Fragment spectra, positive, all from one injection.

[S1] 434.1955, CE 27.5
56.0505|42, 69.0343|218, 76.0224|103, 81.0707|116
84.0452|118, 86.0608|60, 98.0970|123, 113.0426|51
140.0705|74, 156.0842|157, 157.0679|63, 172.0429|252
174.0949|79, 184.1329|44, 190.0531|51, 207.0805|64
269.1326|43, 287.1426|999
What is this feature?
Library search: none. Tentative formulas, best first: C18H32N3O7S+ 0.21. Small ions: 140.0705 C7H10NO2+, 98.0970 C6H12N+.

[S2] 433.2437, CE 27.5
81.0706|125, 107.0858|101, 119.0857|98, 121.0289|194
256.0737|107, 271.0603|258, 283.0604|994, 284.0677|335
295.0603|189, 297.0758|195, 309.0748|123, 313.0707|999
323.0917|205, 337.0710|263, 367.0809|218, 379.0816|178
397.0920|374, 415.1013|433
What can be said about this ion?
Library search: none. No formula scored well. Small ions: 119.0857 C9H11+, 107.0858 C8H11+.

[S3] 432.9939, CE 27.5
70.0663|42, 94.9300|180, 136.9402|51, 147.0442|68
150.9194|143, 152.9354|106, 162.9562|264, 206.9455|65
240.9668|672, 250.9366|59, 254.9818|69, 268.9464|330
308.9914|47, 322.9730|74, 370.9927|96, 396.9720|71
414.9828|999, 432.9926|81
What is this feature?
Likely inorganic or metal-containing ion. (p = 0.65).

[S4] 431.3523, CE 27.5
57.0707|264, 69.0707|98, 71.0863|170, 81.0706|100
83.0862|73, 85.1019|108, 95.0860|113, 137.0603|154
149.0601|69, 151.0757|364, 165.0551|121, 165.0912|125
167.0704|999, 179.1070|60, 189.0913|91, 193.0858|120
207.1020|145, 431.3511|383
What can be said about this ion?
Likely formula C28H46O3 ([M+H]+, ion C28H47O3+). (p = 0.74).
Peak assignments: 431.3511 C28H47O3+ (precursor); 207.1020 C12H15O3+; 193.0858 C11H13O3+; 189.0913 C12H13O2+; 179.1070 C11H15O2+; 167.0704 C9H11O3+; 165.0912 C10H13O2+; 165.0551 C9H9O3+; 151.0757 C9H11O2+; 149.0601 C9H9O2+; 137.0603 C8H9O2+; 95.0860 C7H11+; 85.1019 C6H13+; 83.0862 C6H11+; 81.0706 C6H9+; 71.0863 C5H11+; 69.0707 C5H9+; 57.0707 C4H9+
Chance of each structure for C28H46O3 [M+H]+: 0.25 CC(=CCC1=C(O)C(C)=C(C)C(=O)C1=O)CCCC(C)CCCC(C)CCCC(C)C; 0.19 CC1=C(C)C2=C(CCC(C)(CCCC(C)CCCC(C)CCCC(C)C)O2)C(=O)C1=O; 0.03 2-hexadecyl-2,7,8-trimethyl-3,4-dihydrochromene-5,6-dione, CCCCCCCCCCCCCCCCC1(C)CCC2=C(O1)C(C)=C(C)C(=O)C2=O; 0.53 something else

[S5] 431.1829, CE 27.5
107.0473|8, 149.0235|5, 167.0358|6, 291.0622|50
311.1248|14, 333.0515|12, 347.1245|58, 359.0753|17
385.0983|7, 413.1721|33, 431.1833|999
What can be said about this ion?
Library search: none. Tentative formulas, best first: C22H27N2O7+ 0.15. Losses from the precursor: H2O to 413.1721.

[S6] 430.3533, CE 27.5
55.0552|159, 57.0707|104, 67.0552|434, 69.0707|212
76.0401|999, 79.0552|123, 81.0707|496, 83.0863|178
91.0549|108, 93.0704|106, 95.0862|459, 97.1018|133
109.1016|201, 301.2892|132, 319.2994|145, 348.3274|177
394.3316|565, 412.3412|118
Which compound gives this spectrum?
Tentative composition C24H48NO5+. (p = 0.88).
Peak assignments: 394.3316 C24H44NO3+ (2 H2O lost); 348.3274 C23H42NO+ (CH6O4 lost); 319.2994 C22H39O+; 301.2892 C22H37+; 109.1016 C8H13+; 97.1018 C7H13+; 95.0862 C7H11+; 93.0704 C7H9+; 91.0549 C7H7+; 83.0863 C6H11+; 81.0707 C6H9+; 79.0552 C6H7+; 76.0401 C2H6NO2+; 69.0707 C5H9+; 67.0552 C5H7+; 57.0707 C4H9+; 55.0552 C4H7+

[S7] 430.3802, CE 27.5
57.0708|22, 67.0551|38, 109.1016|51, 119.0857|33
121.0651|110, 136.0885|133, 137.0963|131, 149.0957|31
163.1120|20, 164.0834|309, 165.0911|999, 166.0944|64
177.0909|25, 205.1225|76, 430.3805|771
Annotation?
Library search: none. No formula scored well. Small ions: 137.0963 C9H13O+, 121.0651 C8H9O+, 109.1016 C8H13+.

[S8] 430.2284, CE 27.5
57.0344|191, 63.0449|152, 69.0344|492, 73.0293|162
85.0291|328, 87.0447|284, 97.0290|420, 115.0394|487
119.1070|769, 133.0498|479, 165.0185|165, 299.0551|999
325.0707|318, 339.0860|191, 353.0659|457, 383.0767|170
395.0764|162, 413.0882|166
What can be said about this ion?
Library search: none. No formula scored well. Small ions: 133.0498 C5H9O4+, 119.1070 C6H15O2+, 115.0394 C5H7O3+, 97.0290 C5H5O2+.

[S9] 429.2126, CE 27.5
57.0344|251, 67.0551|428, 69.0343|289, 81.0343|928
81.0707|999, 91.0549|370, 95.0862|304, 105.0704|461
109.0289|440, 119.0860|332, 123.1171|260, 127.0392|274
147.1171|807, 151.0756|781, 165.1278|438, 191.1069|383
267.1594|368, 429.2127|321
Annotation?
Tentative composition C21H33O9+. (p = 0.70).
Peak assignments: 429.2127 C21H33O9+ (precursor); 267.1594 C15H23O4+; 191.1069 C12H15O2+; 165.1278 C11H17O+; 151.0756 C9H11O2+; 147.1171 C11H15+; 127.0392 C6H7O3+; 123.1171 C9H15+; 119.0860 C9H11+; 109.0289 C6H5O2+; 105.0704 C8H9+; 95.0862 C7H11+; 91.0549 C7H7+; 81.0707 C6H9+; 81.0343 C5H5O+; 69.0343 C4H5O+; 67.0551 C5H7+; 57.0344 C3H5O+

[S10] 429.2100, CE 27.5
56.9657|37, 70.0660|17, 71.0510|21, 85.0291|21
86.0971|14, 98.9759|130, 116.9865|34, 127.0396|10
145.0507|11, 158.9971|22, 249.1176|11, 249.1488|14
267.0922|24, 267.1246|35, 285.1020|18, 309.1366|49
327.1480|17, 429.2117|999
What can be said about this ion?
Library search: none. No formula scored well. Small ions: 145.0507 C7H5N4+, 127.0396 C6H7O3+.

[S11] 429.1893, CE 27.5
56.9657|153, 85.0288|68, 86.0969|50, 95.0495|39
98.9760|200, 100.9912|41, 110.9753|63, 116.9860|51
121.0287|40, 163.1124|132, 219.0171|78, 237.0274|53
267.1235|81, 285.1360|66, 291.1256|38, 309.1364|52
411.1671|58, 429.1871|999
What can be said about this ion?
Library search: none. No formula scored well. Small ions: 163.1124 C11H15O+, 95.0495 C6H7O+, 86.0969 C5H12N+, 85.0288 C4H5O2+. Commonly read as 86.0969 (leucine or isoleucine immonium), though other structures fit.

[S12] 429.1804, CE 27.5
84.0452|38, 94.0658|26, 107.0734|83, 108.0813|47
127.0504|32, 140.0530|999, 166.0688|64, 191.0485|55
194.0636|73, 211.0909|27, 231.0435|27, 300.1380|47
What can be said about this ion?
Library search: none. Tentative formulas, best first: C18H29N4O6S+ 0.18.

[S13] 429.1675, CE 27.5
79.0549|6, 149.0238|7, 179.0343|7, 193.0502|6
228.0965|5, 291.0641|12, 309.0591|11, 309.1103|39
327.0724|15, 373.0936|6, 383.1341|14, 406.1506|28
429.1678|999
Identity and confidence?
Tentative composition C25H26NaO5+. (p = 0.67).
Peak assignments: 429.1678 C25H26NaO5+ (precursor); 309.1103 C17H18NaO4+; 291.0641 C16H12NaO4+; 193.0502 C10H9O4+; 179.0343 C9H7O4+; 149.0238 C8H5O3+; 79.0549 C6H7+

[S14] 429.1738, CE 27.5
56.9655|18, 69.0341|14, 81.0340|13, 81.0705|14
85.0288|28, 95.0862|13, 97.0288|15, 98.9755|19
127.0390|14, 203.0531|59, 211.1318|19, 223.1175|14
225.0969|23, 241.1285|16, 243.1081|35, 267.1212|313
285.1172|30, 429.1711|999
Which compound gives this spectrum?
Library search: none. No formula scored well. Losses from the precursor: C6H10O5 to 267.1212. Small ions: 85.0288 C4H5O2+.

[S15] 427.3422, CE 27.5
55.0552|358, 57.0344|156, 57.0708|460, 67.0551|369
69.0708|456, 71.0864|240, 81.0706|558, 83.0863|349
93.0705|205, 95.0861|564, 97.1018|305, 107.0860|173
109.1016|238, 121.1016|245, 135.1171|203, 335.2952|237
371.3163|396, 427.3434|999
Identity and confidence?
Tentative composition C25H47O5+.
Peak assignments: 427.3434 C25H47O5+ (precursor); 371.3163 C22H43O4+ (C3H4O lost); 335.2952 C22H39O2+ (C3H8O3 lost); 135.1171 C10H15+; 121.1016 C9H13+; 109.1016 C8H13+; 107.0860 C8H11+; 97.1018 C7H13+; 95.0861 C7H11+; 93.0705 C7H9+; 83.0863 C6H11+; 81.0706 C6H9+; 71.0864 C5H11+; 69.0708 C5H9+; 67.0551 C5H7+; 57.0708 C4H9+; 57.0344 C3H5O+; 55.0552 C4H7+

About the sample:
Study organism: Rhynchosia volubilis
Instrument: Q Exactive
Project: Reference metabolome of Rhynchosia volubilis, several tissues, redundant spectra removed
